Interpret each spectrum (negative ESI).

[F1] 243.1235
strong (>30%): 117.0335 145.0285 [C9H5O2-]
medium (5-30%): 146.0349 207.1018 [C12H15O3-] 215.1075 225.1125 [C12H17O4-] 243.1239 [C12H19O5- (precursor)]
weak (<5%): 89.0384 181.1227 [C11H17O2-] 214.0634
Interpretation: [M-H]- of C12H20O5; probably 4-Oxododecanedioic acid, O=C(O)CCCCCCCC(=O)CCC(=O)O or a near isomer. Confidence 0.82. Energy setting: 27.5.
Structure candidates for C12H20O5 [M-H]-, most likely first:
- 4-Oxododecanedioic acid, O=C(O)CCCCCCCC(=O)CCC(=O)O: 37%
- not listed: 63%

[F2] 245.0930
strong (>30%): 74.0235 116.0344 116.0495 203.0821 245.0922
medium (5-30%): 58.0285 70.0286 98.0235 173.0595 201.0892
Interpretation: Ion formula probably C13H13N2O3-. This spectrum alone may not be enough to confirm it. Energy setting: 27.5.

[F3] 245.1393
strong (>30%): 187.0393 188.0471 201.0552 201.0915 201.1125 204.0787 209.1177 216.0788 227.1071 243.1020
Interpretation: Composition C12H21O5-; not identified further. Energy setting: 27.5.
